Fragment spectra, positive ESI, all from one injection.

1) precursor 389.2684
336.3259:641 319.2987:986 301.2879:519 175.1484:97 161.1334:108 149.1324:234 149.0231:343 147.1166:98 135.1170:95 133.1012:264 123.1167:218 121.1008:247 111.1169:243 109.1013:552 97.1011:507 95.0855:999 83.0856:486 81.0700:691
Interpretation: Ion C24H37O4+, likely [M+H]+ of C24H36O4; structure open. Observed at 666 s.
Peak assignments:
- m/z 81.0700 C6H9+
- m/z 83.0856 C6H11+
- m/z 95.0855 C7H11+
- m/z 97.1011 C7H13+
- m/z 109.1013 C8H13+
- m/z 111.1169 C8H15+
- m/z 121.1008 C9H13+
- m/z 123.1167 C9H15+
- m/z 133.1012 C10H13+
- m/z 135.1170 C10H15+
- m/z 147.1166 C11H15+
- m/z 149.0231 C8H5O3+
- m/z 149.1324 C11H17+
- m/z 161.1334 C12H17+
- m/z 175.1484 C13H19+
- m/z 301.2879 C22H37+

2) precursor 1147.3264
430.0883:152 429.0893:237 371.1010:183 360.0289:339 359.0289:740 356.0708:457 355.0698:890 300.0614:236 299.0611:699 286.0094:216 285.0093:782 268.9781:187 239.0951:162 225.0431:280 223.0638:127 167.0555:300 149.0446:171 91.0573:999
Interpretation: Likely siloxane background ion. Observed at 669 s.

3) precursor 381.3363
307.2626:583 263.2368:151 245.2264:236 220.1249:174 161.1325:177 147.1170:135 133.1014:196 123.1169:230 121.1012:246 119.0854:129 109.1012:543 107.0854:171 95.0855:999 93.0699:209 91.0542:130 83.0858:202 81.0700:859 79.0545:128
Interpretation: [M+H]+ of C24H44O3; a weak lead is 2-butoxyethyl octadeca-9,12-dienoate, CCCCCC=CCC=CCCCCCCCC(=O)OCCOCCCC or something close to it. Likely class: Fatty Acyls. Observed at 683 s.
Peak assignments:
- m/z 79.0545 C6H7+
- m/z 81.0700 C6H9+
- m/z 83.0858 C6H11+
- m/z 91.0542 C7H7+
- m/z 93.0699 C7H9+
- m/z 95.0855 C7H11+
- m/z 107.0854 C8H11+
- m/z 109.1012 C8H13+
- m/z 119.0854 C9H11+
- m/z 121.1012 C9H13+
- m/z 123.1169 C9H15+
- m/z 133.1014 C10H13+
- m/z 147.1170 C11H15+
- m/z 161.1325 C12H17+
- m/z 263.2368 C18H31O+
- m/z 307.2626 C20H35O2+
Candidates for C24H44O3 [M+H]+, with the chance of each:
- 2-butoxyethyl octadeca-9,12-dienoate, CCCCCC=CCC=CCCCCCCCC(=O)OCCOCCCC 13%
- 6-hydroxyhexyl (9Z,12Z)-octadeca-9,12-dienoate, CCCCCC=CCC=CCCCCCCCC(=O)OCCCCCCO 4%
- something else 83%

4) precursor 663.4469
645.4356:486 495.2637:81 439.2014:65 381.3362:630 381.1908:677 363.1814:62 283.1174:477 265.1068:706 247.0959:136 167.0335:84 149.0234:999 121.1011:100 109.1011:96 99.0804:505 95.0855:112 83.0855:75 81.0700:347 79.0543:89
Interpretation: Tentative composition C38H63O9+. Observed at 709 s.
Peak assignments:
- m/z 79.0543 C6H7+
- m/z 81.0700 C6H9+
- m/z 83.0855 C6H11+
- m/z 95.0855 C7H11+
- m/z 99.0804 C6H11O+
- m/z 109.1011 C8H13+
- m/z 121.1011 C9H13+
- m/z 149.0234 C8H5O3+
- m/z 167.0335 C8H7O4+
- m/z 247.0959 C14H15O4+
- m/z 265.1068 C14H17O5+
- m/z 283.1174 C14H19O6+
- m/z 363.1814 C20H27O6+
- m/z 381.1908 C20H29O7+
- m/z 381.3362 C24H45O3+
- m/z 645.4356 C38H61O8+

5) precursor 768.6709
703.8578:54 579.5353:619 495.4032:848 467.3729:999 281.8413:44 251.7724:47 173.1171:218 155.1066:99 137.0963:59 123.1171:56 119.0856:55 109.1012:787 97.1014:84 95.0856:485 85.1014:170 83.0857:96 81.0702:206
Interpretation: Tentative composition C46H90NO7+. Observed at 762 s.
Peak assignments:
- m/z 81.0702 C6H9+
- m/z 83.0857 C6H11+
- m/z 85.1014 C6H13+
- m/z 95.0856 C7H11+
- m/z 97.1014 C7H13+
- m/z 109.1012 C8H13+
- m/z 119.0856 C9H11+
- m/z 123.1171 C9H15+
- m/z 137.0963 C9H13O+
- m/z 155.1066 C9H15O2+
- m/z 173.1171 C9H17O3+
- m/z 467.3729 C28H51O5+
- m/z 495.4032 C30H55O5+
- m/z 579.5353 C37H71O4+

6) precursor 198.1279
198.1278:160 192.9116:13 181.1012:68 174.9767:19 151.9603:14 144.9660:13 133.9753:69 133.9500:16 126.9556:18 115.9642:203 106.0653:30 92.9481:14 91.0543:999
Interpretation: Tentative composition C14H16N+. The call may need more than this one scan. Observed at 786 s.
Peak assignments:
- m/z 91.0543 C7H7+
- m/z 181.1012 C14H13+
- m/z 198.1278 precursor

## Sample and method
Source given for the study: environmental samples
Acquired on: Q Exactive
Study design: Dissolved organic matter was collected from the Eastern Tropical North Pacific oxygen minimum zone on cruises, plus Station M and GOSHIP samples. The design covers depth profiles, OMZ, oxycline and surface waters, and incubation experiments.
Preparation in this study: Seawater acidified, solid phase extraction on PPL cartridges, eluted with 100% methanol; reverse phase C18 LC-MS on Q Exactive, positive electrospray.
This injection: method: C18 reverse phase, Q Exactive, positive ESI; material: dissolved organic matter from seawater (PPL extract); extract: solid phase extraction (PPL), methanol
Study: Lab ETNP 2017 and 2018
